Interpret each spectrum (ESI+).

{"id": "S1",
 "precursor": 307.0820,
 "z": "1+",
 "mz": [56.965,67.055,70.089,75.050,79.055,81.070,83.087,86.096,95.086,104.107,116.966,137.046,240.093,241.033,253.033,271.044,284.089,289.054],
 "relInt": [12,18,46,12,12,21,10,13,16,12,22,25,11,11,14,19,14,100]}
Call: Fragments with one fitting formula: 104.107 C5H14NO+, 95.086 C7H11+, 86.096 C5H12N+, 83.087 C6H11+, 81.070 C6H9+, 79.055 C6H7+, 67.055 C5H7+. It comes off at 4.0 min.

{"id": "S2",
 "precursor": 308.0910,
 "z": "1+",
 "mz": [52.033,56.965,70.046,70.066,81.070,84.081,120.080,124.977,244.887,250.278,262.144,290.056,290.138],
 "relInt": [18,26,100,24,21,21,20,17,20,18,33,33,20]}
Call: Fragments with one fitting formula: 84.081 C5H10N+, 81.070 C6H9+, 70.066 C4H8N+. Often a marker: 84.081 (lysine or pipecolate immonium), 70.066 (proline immonium); isomers are possible. It comes off at 4.0 min.

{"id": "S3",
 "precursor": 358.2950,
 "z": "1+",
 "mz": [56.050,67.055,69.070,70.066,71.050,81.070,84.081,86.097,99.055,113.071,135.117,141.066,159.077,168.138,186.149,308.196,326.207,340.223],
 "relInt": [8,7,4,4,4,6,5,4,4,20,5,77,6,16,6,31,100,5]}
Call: Best ion formula, uncertain: C20H40NO4+. This scan alone may not settle the call. Some main peaks are unassigned, so the spectrum may be mixed. It comes off at 4.0 min.

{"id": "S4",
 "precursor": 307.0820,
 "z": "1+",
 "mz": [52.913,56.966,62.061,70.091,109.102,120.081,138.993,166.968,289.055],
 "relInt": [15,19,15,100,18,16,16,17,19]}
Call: Fragments with one fitting formula: 120.081 C8H10N+, 109.102 C8H13+, 62.061 C2H8NO+. Often a marker: 120.081 (phenylalanine immonium); isomers are possible. It comes off at 4.0 min.

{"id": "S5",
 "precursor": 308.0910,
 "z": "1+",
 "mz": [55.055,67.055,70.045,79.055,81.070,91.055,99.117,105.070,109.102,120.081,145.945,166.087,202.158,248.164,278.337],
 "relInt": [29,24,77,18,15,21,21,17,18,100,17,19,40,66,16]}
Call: Fragments with one fitting formula: 120.081 C8H10N+, 109.102 C8H13+, 105.070 C8H9+, 99.117 C7H15+, 91.055 C7H7+, 81.070 C6H9+, 79.055 C6H7+, 67.055 C5H7+, 55.055 C4H7+. Often a marker: 120.081 (phenylalanine immonium), 91.055 (benzyl or tropylium); isomers are possible. It comes off at 4.0 min.

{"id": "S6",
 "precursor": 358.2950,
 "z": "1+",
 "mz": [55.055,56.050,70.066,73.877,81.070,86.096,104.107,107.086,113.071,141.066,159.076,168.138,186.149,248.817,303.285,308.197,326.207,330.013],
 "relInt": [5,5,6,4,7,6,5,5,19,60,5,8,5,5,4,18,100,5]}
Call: Best ion formula, uncertain: C20H40NO4+. This scan alone may not settle the call. Some main peaks are unassigned, so the spectrum may be mixed. It comes off at 4.0 min.

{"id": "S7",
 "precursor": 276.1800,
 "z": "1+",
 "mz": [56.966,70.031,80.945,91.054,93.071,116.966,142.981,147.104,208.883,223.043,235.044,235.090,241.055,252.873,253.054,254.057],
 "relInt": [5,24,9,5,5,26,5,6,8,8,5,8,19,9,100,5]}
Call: Fragments with one fitting formula: 93.071 C7H9+, 91.054 C7H7+. It comes off at 4.0 min.

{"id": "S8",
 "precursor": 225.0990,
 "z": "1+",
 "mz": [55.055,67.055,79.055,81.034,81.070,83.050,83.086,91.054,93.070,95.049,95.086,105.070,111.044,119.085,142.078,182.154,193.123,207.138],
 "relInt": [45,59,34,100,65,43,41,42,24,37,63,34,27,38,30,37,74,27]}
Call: Fragments with one fitting formula: 105.070 C8H9+, 95.086 C7H11+, 93.070 C7H9+, 91.054 C7H7+, 83.086 C6H11+, 81.070 C6H9+, 79.055 C6H7+, 67.055 C5H7+, 55.055 C4H7+. Often a marker: 91.054 (benzyl or tropylium); isomers are possible. It comes off at 4.0 min.

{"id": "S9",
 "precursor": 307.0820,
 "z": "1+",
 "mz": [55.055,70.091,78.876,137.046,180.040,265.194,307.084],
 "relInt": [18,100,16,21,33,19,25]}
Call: Best ion formula, uncertain: C15H15O7+. This scan alone may not settle the call. It comes off at 4.0 min.

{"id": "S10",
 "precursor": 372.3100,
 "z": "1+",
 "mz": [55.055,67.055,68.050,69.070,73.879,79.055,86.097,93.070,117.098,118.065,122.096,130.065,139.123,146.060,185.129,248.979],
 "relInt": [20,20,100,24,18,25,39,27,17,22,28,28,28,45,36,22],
 "assignment": ["C4H7+","C5H7+","C4H6N+","C5H9+","","C6H7+","C5H12N+","C7H9+","","C8H8N+","C8H12N+","C9H8N+","","","",""]}
Call: Best ion formula, uncertain: C21H42NO4+. This scan alone may not settle the call. Estimated probability 0.79. It comes off at 4.0 min.

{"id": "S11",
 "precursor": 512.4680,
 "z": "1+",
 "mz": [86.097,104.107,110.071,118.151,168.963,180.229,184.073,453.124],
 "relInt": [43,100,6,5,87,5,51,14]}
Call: Fragments with one fitting formula: 104.107 C5H14NO+, 86.097 C5H12N+. Often a marker: 104.107 (choline); isomers are possible. It comes off at 4.0 min.

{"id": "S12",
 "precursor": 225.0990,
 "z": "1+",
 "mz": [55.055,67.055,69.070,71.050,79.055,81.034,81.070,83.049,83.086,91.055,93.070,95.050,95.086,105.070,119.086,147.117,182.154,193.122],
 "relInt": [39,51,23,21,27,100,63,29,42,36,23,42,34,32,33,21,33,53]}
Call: Fragments with one fitting formula: 105.070 C8H9+, 95.086 C7H11+, 93.070 C7H9+, 91.055 C7H7+, 83.086 C6H11+, 81.070 C6H9+, 79.055 C6H7+, 69.070 C5H9+, 67.055 C5H7+, 55.055 C4H7+. Often a marker: 91.055 (benzyl or tropylium); isomers are possible. It comes off at 4.0 min.

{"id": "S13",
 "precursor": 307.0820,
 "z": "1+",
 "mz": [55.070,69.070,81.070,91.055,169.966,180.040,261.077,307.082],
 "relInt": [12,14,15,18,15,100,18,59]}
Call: Best ion formula, uncertain: C15H15O7+. This scan alone may not settle the call. It comes off at 4.0 min.

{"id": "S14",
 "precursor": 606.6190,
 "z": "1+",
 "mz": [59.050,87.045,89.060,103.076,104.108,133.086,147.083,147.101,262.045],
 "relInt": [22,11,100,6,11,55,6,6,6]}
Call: Fragments with one fitting formula: 104.108 C5H14NO+, 89.060 C4H9O2+, 87.045 C4H7O2+, 59.050 C3H7O+. Often a marker: 89.060 (polyethylene glycol unit); isomers are possible. It comes off at 4.0 min.

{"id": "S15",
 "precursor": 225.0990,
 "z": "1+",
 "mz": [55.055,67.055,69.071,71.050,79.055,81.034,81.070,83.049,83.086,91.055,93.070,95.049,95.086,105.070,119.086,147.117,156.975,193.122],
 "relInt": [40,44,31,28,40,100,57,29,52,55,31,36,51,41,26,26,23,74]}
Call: Fragments with one fitting formula: 105.070 C8H9+, 95.086 C7H11+, 93.070 C7H9+, 91.055 C7H7+, 83.086 C6H11+, 81.070 C6H9+, 79.055 C6H7+, 69.071 C5H9+, 67.055 C5H7+, 55.055 C4H7+. Often a marker: 91.055 (benzyl or tropylium); isomers are possible. It comes off at 4.0 min.

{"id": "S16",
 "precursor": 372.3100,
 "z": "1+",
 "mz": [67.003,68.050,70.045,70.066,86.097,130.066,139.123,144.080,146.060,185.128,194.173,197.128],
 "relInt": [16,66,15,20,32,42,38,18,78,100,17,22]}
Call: Best ion formula, uncertain: C21H42NO4+. This scan alone may not settle the call. It comes off at 4.1 min.

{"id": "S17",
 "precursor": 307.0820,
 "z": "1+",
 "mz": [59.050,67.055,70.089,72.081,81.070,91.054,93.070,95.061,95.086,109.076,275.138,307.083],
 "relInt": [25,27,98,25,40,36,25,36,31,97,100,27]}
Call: Best ion formula, uncertain: C16H11N4O3+. This scan alone may not settle the call. It comes off at 4.1 min.

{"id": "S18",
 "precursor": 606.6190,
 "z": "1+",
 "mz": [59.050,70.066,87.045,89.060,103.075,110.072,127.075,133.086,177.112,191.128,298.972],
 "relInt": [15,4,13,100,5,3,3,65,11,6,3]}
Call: Fragments with one fitting formula: 89.060 C4H9O2+, 87.045 C4H7O2+, 59.050 C3H7O+. Often a marker: 89.060 (polyethylene glycol unit); isomers are possible. It comes off at 4.1 min.

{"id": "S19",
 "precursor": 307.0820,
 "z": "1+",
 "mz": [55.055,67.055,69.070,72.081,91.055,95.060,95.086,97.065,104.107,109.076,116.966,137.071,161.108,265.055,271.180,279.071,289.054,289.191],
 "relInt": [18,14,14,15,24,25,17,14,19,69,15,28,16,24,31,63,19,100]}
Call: Best ion formula, uncertain: C15H15O7+. This scan alone may not settle the call. It comes off at 4.1 min.

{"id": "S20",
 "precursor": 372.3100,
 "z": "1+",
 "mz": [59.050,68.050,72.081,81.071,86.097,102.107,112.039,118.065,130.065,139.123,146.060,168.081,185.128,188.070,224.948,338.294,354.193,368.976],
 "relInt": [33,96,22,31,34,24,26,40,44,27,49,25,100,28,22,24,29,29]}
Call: Best ion formula, uncertain: C21H42NO4+. This scan alone may not settle the call. It comes off at 4.1 min.

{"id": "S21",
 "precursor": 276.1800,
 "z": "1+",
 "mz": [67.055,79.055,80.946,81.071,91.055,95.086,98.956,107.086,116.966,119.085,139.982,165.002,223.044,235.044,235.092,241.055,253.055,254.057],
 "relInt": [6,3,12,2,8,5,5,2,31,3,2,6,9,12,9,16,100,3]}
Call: Best ion formula, uncertain: C13H26NO5+. The call may need more than this one scan. Some main peaks are unassigned, so the spectrum may be mixed. It comes off at 4.1 min.

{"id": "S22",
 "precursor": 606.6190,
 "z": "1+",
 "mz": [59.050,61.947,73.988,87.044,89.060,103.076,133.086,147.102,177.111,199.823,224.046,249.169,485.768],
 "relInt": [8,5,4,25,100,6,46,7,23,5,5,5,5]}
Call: Fragments with one fitting formula: 89.060 C4H9O2+, 87.044 C4H7O2+, 59.050 C3H7O+. Often a marker: 89.060 (polyethylene glycol unit); isomers are possible. It comes off at 4.1 min.

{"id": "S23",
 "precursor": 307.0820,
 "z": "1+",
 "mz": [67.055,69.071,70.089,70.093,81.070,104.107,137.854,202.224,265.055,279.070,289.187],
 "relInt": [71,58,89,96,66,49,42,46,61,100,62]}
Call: Composition C16H11N4O3+; not identified further. This scan alone may not settle the call. It comes off at 4.1 min.

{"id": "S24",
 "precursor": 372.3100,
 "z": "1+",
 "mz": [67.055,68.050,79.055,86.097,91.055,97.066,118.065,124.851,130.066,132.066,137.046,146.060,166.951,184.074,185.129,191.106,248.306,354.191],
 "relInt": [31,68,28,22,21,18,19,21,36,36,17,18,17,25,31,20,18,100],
 "assignment": ["C5H7+","C4H6N+","C6H7+","C5H12N+","C7H7+","C6H9O+","C8H8N+","","C9H8N+","C5H10NO3+","","","","","","C12H15O2+ loss of C9H27NO2","",""]}
Call: Best ion formula, uncertain: C21H42NO4+. This scan alone may not settle the call. Estimated probability 0.82. It comes off at 4.1 min.

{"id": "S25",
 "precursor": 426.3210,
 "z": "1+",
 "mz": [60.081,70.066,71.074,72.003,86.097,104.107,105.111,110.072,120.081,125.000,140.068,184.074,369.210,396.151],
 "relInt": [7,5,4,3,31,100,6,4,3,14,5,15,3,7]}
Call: Fragments with one fitting formula: 104.107 C5H14NO+, 86.097 C5H12N+, 60.081 C3H10N+. Often a marker: 104.107 (choline); isomers are possible. It comes off at 4.1 min.

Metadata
Organism: Papio
Instrument: Q Exactive
Preparation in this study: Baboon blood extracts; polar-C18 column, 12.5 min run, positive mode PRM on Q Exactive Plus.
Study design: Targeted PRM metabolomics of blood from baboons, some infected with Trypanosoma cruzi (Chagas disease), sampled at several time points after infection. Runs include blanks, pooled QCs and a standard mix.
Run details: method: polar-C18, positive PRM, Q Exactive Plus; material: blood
Study: Massive UTEP BB Pos PRM 04192019
